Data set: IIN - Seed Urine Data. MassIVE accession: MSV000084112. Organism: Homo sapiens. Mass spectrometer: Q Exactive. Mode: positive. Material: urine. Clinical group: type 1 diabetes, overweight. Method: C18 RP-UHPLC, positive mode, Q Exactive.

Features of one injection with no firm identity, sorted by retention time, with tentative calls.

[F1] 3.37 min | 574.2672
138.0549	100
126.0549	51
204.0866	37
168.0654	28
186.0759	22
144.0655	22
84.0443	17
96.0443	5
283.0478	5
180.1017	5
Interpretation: Best ion formula, uncertain: C27H44NO10S+. (p = 0.69).
Assigned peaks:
84.0443 C4H6NO+
96.0443 C5H6NO+
126.0549 C6H8NO2+
138.0549 C7H8NO2+
144.0655 C6H10NO3+
168.0654 C8H10NO3+
180.1017 C10H14NO2+
186.0759 C8H12NO4+
204.0866 C8H14NO5+
283.0478 C9H15O8S+

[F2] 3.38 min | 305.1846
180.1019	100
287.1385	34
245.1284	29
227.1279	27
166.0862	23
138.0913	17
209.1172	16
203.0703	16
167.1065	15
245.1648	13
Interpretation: Best ion formula, uncertain: C17H25N2O3+. This scan alone may not settle the call. (p = 0.83).
Assigned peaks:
138.0913 C8H12NO+ (loss of C9H13NO2)
166.0862 C9H12NO2+ (loss of C8H13NO)
167.1065 C10H15O2+ (loss of C7H10N2O)
180.1019 C10H14NO2+ (loss of C7H11NO)
203.0703 C12H11O3+ (loss of C5H14N2)
209.1172 C12H17O3+ (loss of C5H8N2)
245.1284 C14H17N2O2+ (loss of C3H8O)
245.1648 C15H21N2O+ (loss of C2H4O2)

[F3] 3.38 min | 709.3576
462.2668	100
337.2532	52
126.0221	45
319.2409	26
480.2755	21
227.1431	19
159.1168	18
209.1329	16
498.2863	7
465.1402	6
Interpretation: Best ion formula, uncertain: C32H57N2O13S+. (p = 0.67).
Assigned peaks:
126.0221 C2H8NO3S+
159.1168 C12H15+
209.1329 C16H17+
227.1431 C16H19O+

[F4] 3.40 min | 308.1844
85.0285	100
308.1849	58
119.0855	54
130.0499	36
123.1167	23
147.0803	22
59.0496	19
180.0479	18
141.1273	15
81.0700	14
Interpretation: Likely formula C17H25NO4 ([M+H]+, ion C17H26NO4+). (p = 0.71).
Assigned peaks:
59.0496 C3H7O+
81.0700 C6H9+
85.0285 C4H5O2+
119.0855 C9H11+ (loss of C8H15NO4)
123.1167 C9H15+ (loss of C8H11NO4)
130.0499 C5H8NO3+ (loss of C12H18O)
141.1273 C9H17O+ (loss of C8H9NO3)
147.0803 C10H11O+ (loss of C7H15NO3)
308.1849 C17H26NO4+ (precursor)

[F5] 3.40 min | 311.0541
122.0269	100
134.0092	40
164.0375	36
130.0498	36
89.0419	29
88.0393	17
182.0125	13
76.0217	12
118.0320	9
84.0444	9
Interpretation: Tentatively CSCCCNC(=S)SCC(NC(C)=O)C(=O)O (C10H18N2O3S3, [M+H]+). Class: Carboxylic acids and derivatives. (p = 0.64).
Assigned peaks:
76.0217 C2H6NS+
84.0444 C4H6NO+
88.0393 C3H6NO2+
89.0419 C4H9S+
118.0320 C4H8NOS+ (loss of C6H11NO2S2)
122.0269 C3H8NO2S+ (loss of C7H11NOS2)
130.0498 C5H8NO3+ (loss of C5H11NS3)
134.0092 C4H8NS2+ (loss of C6H11NO3S)
164.0375 C5H10NO3S+ (loss of C5H9NS2)
182.0125 C5H12NS3+ (loss of C5H7NO3)
Structure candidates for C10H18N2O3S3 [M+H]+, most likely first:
CSCCCNC(=S)SCC(NC(C)=O)C(=O)O (0.64)
other (0.36)

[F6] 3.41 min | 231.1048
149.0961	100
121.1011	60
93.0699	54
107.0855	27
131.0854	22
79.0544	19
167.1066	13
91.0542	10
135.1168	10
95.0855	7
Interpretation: Likely formula C11H18O3S ([M+H]+, ion C11H19O3S+). (p = 0.80).
Assigned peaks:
79.0544 C6H7+ (loss of C5H12O3S)
91.0542 C7H7+ (loss of C4H12O3S)
93.0699 C7H9+ (loss of C4H10O3S)
95.0855 C7H11+ (loss of C4H8O3S)
107.0855 C8H11+ (loss of C3H8O3S)
121.1011 C9H13+ (loss of C2H6O3S)
131.0854 C10H11+ (loss of CH8O3S)
135.1168 C10H15+ (loss of CH4O3S)
149.0961 C10H13O+ (loss of CH6O2S)
167.1066 C10H15O2+ (loss of CH4OS)

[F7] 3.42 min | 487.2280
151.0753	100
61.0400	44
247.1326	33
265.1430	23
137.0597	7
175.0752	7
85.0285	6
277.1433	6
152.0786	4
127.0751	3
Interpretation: By mass alone: 85.0285 C4H5O2+. Candidate ion formulas, none certain: C22H35N2O10+, score 0.39.

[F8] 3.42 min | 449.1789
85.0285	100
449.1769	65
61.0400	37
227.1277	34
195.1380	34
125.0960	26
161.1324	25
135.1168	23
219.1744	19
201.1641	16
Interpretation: Likely formula C21H30O9 ([M+Na]+, ion C21H30NaO9+). This ion alone may not settle the call. (p = 0.89).
Assigned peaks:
85.0285 C4H5O2+
125.0960 C8H13O+
135.1168 C10H15+
161.1324 C12H17+
195.1380 C12H19O2+
201.1641 C15H21+
219.1744 C15H23O+
227.1277 C12H19O4+
449.1769 C21H30NaO9+ (precursor)

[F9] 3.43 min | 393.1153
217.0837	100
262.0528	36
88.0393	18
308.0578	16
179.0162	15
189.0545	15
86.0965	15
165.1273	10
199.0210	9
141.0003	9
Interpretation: Neutral losses: C6H8O6 to 217.0837. By mass alone: 165.1273 C11H17O+, 88.0393 C3H6NO2+, 86.0965 C5H12N+.

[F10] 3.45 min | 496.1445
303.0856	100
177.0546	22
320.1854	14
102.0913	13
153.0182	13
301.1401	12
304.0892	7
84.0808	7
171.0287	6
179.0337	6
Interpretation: Tentatively Hesperetin 7-O-glucuronide, COc1ccc(C2CC(=O)c3c(O)cc(OC4OC(C(=O)O)C(O)C(O)C4O)cc3O2)cc1O or a related isomer (C22H22O12, [M+NH4]+). Class: Flavonoids. (p = 0.52).
Assigned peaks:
153.0182 C7H5O4+
171.0287 C7H7O5+
177.0546 C10H9O3+
179.0337 C9H7O4+
303.0856 C16H15O6+ (loss of C6H11NO6)
Structure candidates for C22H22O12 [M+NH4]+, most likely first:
Hesperetin 7-O-glucuronide, COc1ccc(C2CC(=O)c3c(O)cc(OC4OC(C(=O)O)C(O)C(O)C4O)cc3O2)cc1O (0.28)
Hesperetin 3'-O-glucuronide, COc1ccc(C2CC(=O)c3c(O)cc(O)cc3O2)cc1OC1OC(C(=O)O)C(O)C(O)C1O (0.11)
other (0.61)

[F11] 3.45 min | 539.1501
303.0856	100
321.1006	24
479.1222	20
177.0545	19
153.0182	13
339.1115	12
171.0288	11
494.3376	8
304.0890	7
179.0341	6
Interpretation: Candidate ion formulas, none certain: C23H27N2O13+, score 0.34.

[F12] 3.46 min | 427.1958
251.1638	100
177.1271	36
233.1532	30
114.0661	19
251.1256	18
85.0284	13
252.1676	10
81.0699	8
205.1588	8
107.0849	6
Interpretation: Likely formula C21H30O9 ([M+H]+, ion C21H31O9+). (p = 0.85).
Assigned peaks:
81.0699 C6H9+
85.0284 C4H5O2+
107.0849 C8H11+
177.1271 C12H17O+
205.1588 C14H21O+
233.1532 C15H21O2+ (loss of C6H10O7)
251.1638 C15H23O3+ (loss of C6H8O6)

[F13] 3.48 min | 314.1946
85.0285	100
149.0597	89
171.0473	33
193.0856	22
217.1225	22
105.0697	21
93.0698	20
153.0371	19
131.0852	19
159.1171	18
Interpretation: By mass alone: 159.1171 C12H15+, 131.0852 C10H11+, 105.0697 C8H9+, 93.0698 C7H9+, 85.0285 C4H5O2+.

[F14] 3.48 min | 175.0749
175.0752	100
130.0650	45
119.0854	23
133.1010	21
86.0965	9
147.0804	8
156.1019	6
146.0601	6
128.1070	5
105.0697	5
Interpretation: Neutral losses: CO to 147.0804. By mass alone: 130.0650 C9H8N+, 128.1070 C7H14NO+, 119.0854 C9H11+, 105.0697 C8H9+, 86.0965 C5H12N+. Often a marker: 130.0650 (indole methylene), 86.0965 (leucine or isoleucine immonium); isomers are possible.

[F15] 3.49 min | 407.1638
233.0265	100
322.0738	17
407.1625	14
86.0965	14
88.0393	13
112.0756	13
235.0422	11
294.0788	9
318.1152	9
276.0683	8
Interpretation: Likely formula C20H26N2O5S ([M+H]+, ion C20H27N2O5S+). Class: Carboxylic acids and derivatives. This scan alone may not settle the call. (p = 0.86).
Assigned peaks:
86.0965 C5H12N+
88.0393 C3H6NO2+
112.0756 C6H10NO+
233.0265 C12H9O3S+ (loss of C8H18N2O2)
235.0422 C12H11O3S+ (loss of C8H16N2O2)
276.0683 C14H14NO3S+ (loss of C6H13NO2)
294.0788 C14H16NO4S+ (loss of C6H11NO)
318.1152 C17H20NO3S+ (loss of C3H7NO2)
322.0738 C15H16NO5S+ (loss of C5H11N)
407.1625 C20H27N2O5S+ (precursor)

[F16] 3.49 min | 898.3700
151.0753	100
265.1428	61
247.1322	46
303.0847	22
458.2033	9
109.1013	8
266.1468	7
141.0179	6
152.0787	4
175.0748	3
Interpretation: Best ion formula, uncertain: C42H60NO20+. This ion alone may not settle the call. (p = 0.70).
Assigned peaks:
109.1013 C8H13+
141.0179 C6H5O4+
151.0753 C9H11O2+
247.1322 C15H19O3+
265.1428 C15H21O4+
458.2033 C21H32NO10+

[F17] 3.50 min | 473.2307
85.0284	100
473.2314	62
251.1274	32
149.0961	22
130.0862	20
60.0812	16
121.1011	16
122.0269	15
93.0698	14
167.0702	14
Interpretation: Best ion formula, uncertain: C22H37N2O7S+. (p = 0.78).
Assigned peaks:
60.0812 C3H10N+
85.0284 C4H5O2+
93.0698 C7H9+
121.1011 C9H13+
122.0269 C3H8NO2S+
130.0862 C6H12NO2+
149.0961 C10H13O+
167.0702 C9H11O3+
251.1274 C14H19O4+
473.2314 C22H37N2O7S+ (precursor)
Structure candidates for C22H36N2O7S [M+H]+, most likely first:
CCC=CCC=CC(CC(=O)OC(CC(=O)[O-])C[N+](C)(C)C)SCC(NC(C)=O)C(=O)O (in silico) (0.13)
other (0.87)

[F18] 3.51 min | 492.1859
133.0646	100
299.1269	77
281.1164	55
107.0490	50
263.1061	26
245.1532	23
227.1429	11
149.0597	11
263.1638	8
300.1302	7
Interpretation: Tentatively Enterolactone 3''-glucuronide, O=C1OCC(Cc2cccc(OC3OC(C(=O)O)C(O)C(O)C3O)c2)C1Cc1cccc(O)c1 or a related isomer (C24H26O10, [M+NH4]+). Class: Lignan glycosides. (p = 0.51).
Assigned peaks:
107.0490 C7H7O+
133.0646 C9H9O+
149.0597 C9H9O2+
227.1429 C16H19O+
245.1532 C16H21O2+
263.1061 C18H15O2+
263.1638 C16H23O3+
281.1164 C18H17O3+
299.1269 C18H19O4+ (loss of C6H11NO6)
Structure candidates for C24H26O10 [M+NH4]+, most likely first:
Enterolactone 3''-glucuronide, O=C1OCC(Cc2cccc(OC3OC(C(=O)O)C(O)C(O)C3O)c2)C1Cc1cccc(O)c1 (0.26)
Enterolactone 3'-glucuronide, O=C1OCC(Cc2cccc(O)c2)C1Cc1cccc(OC2OC(C(=O)O)C(O)C(O)C2O)c1 (0.24)
other (0.50)

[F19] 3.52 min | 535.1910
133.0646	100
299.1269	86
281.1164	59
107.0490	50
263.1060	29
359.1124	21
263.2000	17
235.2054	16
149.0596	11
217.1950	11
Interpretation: By mass alone: 107.0490 C7H7O+. Candidate ion formulas, none certain: C25H31N2O11+, score 0.42.

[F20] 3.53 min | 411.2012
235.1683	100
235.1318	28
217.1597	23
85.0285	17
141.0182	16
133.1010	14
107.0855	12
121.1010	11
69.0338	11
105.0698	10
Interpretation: Likely formula C21H30O8 ([M+H]+, ion C21H31O8+). (p = 0.75).
Assigned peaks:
69.0338 C4H5O+
85.0285 C4H5O2+
105.0698 C8H9+
107.0855 C8H11+
121.1010 C9H13+
133.1010 C10H13+
141.0182 C6H5O4+
235.1318 C14H19O3+ (loss of C7H12O5)
235.1683 C15H23O2+ (loss of C6H8O6)
Structure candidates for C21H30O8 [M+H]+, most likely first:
AR-1C4972, CC1CCC2C(C(=O)OC3OC(C(=O)O)C(O)C(O)C3O)=CC3CC(C)(C)CC132 (0.26)
other (0.74)

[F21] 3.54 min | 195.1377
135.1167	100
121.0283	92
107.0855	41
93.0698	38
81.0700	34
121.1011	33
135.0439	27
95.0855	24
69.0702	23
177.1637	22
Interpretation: Neutral losses: C2H4O2 to 135.1167. By mass alone: 135.1167 C10H15+, 121.1011 C9H13+, 107.0855 C8H11+, 95.0855 C7H11+, 93.0698 C7H9+, 81.0700 C6H9+, 69.0702 C5H9+.

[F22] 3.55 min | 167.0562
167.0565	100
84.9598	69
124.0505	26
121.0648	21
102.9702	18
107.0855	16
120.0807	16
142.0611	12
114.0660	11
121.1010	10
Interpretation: Likely formula C6H6N4O2 ([M+H]+, ion C6H7N4O2+). Some main peaks are unassigned, so the spectrum may be mixed.

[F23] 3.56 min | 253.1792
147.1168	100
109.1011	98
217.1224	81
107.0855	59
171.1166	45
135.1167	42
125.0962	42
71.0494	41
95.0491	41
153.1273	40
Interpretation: Likely formula C15H24O3 ([M+H]+, ion C15H25O3+). (p = 0.82).
Assigned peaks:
71.0494 C4H7O+ (loss of C11H18O2)
95.0491 C6H7O+ (loss of C9H18O2)
107.0855 C8H11+ (loss of C7H14O3)
109.1011 C8H13+ (loss of C7H12O3)
125.0962 C8H13O+ (loss of C7H12O2)
135.1167 C10H15+ (loss of C5H10O3)
147.1168 C11H15+ (loss of C4H10O3)
153.1273 C10H17O+ (loss of C5H8O2)
171.1166 C13H15+ (loss of C2H10O3)

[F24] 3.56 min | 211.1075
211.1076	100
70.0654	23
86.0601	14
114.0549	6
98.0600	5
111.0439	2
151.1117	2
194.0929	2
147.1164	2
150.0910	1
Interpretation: Tentatively Cyclic-Pro-hyp, O=C1C2CC(O)CN2C(=O)C2CCCN12 or a related isomer (C10H14N2O3, [M+H]+). Class: Carboxylic acids and derivatives. (p = 0.59).
Assigned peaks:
70.0654 C4H8N+ (loss of C6H7NO3)
86.0601 C4H8NO+ (loss of C6H7NO2)
98.0600 C5H8NO+ (loss of C5H7NO2)
111.0439 C6H7O2+ (loss of C4H8N2O)
114.0549 C5H8NO2+ (loss of C5H7NO)
150.0910 C9H12NO+ (loss of CH3NO2)
211.1076 C10H15N2O3+ (precursor)
Structure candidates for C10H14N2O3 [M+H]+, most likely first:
Cyclic-Pro-hyp, O=C1C2CC(O)CN2C(=O)C2CCCN12 (0.59)
other (0.41)

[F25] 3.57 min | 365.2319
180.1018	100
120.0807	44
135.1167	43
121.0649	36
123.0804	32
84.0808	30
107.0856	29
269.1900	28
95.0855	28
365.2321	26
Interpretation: By mass alone: 135.1167 C10H15+, 123.0804 C8H11O+, 121.0649 C8H9O+, 120.0807 C8H10N+, 107.0856 C8H11+, 95.0855 C7H11+, 84.0808 C5H10N+. Often a marker: 120.0807 (phenylalanine immonium), 84.0808 (lysine or pipecolate immonium); isomers are possible.

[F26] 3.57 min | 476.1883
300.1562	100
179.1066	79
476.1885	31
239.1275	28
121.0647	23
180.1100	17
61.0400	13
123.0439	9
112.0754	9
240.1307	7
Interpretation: Likely formula C22H31NO9 ([M+Na]+, ion C22H31NNaO9+). This ion alone may not settle the call. (p = 0.84).
Assigned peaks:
112.0754 C6H10NO+
121.0647 C8H9O+
123.0439 C7H7O2+
179.1066 C11H15O2+
239.1275 C13H19O4+
300.1562 C16H23NNaO3+ (loss of C6H8O6)
476.1885 C22H31NNaO9+ (precursor)

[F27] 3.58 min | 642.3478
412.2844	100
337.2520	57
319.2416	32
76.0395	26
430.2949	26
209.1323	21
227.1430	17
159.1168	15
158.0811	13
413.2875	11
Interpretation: Tentatively CC(CCC(=O)NCC(=O)O)C1CCC2C3C(O)CC4CC(OC5OC(C(=O)O)C(O)C(O)C5O)CCC4(C)C3CC(O)C12C or a related isomer (C32H51NO12, [M+H]+). Class: Steroids and steroid derivatives. (p = 0.52).
Assigned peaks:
76.0395 C2H6NO2+
158.0811 C7H12NO3+
159.1168 C12H15+
209.1323 C16H17+
227.1430 C16H19O+
319.2416 C24H31+
337.2520 C24H33O+
412.2844 C26H38NO3+
430.2949 C26H40NO4+
Structure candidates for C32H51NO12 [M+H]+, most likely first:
CC(CCC(=O)NCC(=O)O)C1CCC2C3C(O)CC4CC(OC5OC(C(=O)O)C(O)C(O)C5O)CCC4(C)C3CC(O)C12C (0.19)
CC(CCC(=O)NCC(=O)O)C1CCC2C3CCC4CC(OC5OC(C(=O)O)C(O)C(O)C5O)CC(O)C4(C)C3CC(O)C12C (0.04)
CC(CCC(=O)NCC(=O)O)C1CCC2C3C(O)CC4CC(O)CCC4(C)C3CC(OC3OC(C(=O)O)C(O)C(O)C3O)C12C (in silico) (0.03)
other (0.74)

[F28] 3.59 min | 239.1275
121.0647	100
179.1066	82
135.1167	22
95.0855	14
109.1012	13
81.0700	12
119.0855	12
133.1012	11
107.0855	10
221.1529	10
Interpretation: Likely formula C13H18O4 ([M+H]+, ion C13H19O4+). (p = 0.79).
Assigned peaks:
81.0700 C6H9+ (loss of C7H10O4)
95.0855 C7H11+ (loss of C6H8O4)
107.0855 C8H11+ (loss of C5H8O4)
109.1012 C8H13+ (loss of C5H6O4)
119.0855 C9H11+ (loss of C4H8O4)
121.0647 C8H9O+ (loss of C5H10O3)
133.1012 C10H13+ (loss of C3H6O4)
135.1167 C10H15+ (loss of C3H4O4)
179.1066 C11H15O2+ (loss of C2H4O2)

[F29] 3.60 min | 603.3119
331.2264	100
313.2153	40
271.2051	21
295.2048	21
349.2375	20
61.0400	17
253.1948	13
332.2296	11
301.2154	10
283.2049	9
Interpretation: Candidate ion formulas, none certain: C28H47N2O12+, score 0.38.

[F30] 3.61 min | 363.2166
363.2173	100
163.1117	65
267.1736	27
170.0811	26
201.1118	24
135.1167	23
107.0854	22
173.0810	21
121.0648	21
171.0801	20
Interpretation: Likely formula C21H30O5 ([M+H]+, ion C21H31O5+). Class: Steroids and steroid derivatives. (p = 0.92).
Assigned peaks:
107.0854 C8H11+
121.0648 C8H9O+
135.1167 C10H15+
163.1117 C11H15O+
171.0801 C12H11O+ (loss of C9H20O4)
173.0810 C8H13O4+ (loss of C13H18O)
201.1118 C10H17O4+ (loss of C11H14O)
267.1736 C19H23O+ (loss of C2H8O4)
363.2173 C21H31O5+ (precursor)
Structure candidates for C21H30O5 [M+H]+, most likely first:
CC12CCC(=O)C=C1CCC1C2C(=O)CC2(C)C1CCC2(O)C(O)CO (0.16)
CC(=O)C1C(O)C(O)C2C3CCC4=CC(=O)CCC4(C)C3C(O)CC12C (0.03)
CC12CCC(=O)C=C1CCC1C2C(=O)CC2(C)C(C(O)CO)CCC12O (0.03)
other (0.78)

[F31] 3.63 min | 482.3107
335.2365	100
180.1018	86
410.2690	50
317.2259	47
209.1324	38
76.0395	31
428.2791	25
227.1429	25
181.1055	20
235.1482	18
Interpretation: Likely formula C26H43NO7 ([M+H]+, ion C26H44NO7+). Class: Steroids and steroid derivatives. (p = 0.77).
Assigned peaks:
76.0395 C2H6NO2+
180.1018 C10H14NO2+
209.1324 C16H17+
227.1429 C16H19O+
235.1482 C18H19+
317.2259 C24H29+ (loss of C2H15NO7)
335.2365 C24H31O+ (loss of C2H13NO6)
410.2690 C26H36NO3+ (loss of H8O4)
428.2791 C26H38NO4+ (loss of 3 H2O)

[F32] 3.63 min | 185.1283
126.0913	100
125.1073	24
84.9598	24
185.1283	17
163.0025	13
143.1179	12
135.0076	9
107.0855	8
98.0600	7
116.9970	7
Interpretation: Likely formula C9H16N2O2 ([M+H]+, ion C9H17N2O2+). (p = 0.76).
Assigned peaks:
98.0600 C5H8NO+ (loss of C4H9NO)
107.0855 C8H11+ (loss of CH6N2O2)
125.1073 C7H13N2+ (loss of C2H4O2)
126.0913 C7H12NO+ (loss of C2H5NO)
143.1179 C7H15N2O+ (loss of C2H2O)
185.1283 C9H17N2O2+ (precursor)
Structure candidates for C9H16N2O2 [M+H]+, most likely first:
N-[3-(2-oxopyrrolidin-1-yl)propyl]acetamide, CC(=O)NCCCN1CCCC1=O (0.46)
other (0.54)

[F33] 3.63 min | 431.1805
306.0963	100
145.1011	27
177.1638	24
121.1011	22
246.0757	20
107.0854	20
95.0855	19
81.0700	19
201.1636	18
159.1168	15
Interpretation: Likely formula C22H26N2O7 ([M+H]+, ion C22H27N2O7+). (p = 0.73).
Assigned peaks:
81.0700 C6H9+
95.0855 C7H11+
107.0854 C8H11+
121.1011 C9H13+
145.1011 C11H13+
159.1168 C12H15+
177.1638 C13H21+
201.1636 C15H21+
246.0757 C13H12NO4+ (loss of C9H15NO3)
306.0963 C15H16NO6+ (loss of C7H11NO)

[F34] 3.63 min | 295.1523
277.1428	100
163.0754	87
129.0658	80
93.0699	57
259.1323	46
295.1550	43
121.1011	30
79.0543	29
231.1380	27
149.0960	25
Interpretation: Best ion formula, uncertain: C16H23O5+. This scan alone may not settle the call. (p = 0.66).
Assigned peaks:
79.0543 C6H7+
93.0699 C7H9+
121.1011 C9H13+ (loss of C7H10O5)
149.0960 C10H13O+ (loss of C6H10O4)
163.0754 C10H11O2+ (loss of C6H12O3)
231.1380 C15H19O2+ (loss of CH2O2 + H2O)
259.1323 C16H19O3+ (loss of 2 H2O)
277.1428 C16H21O4+ (loss of H2O)
295.1550 C16H23O5+ (precursor)
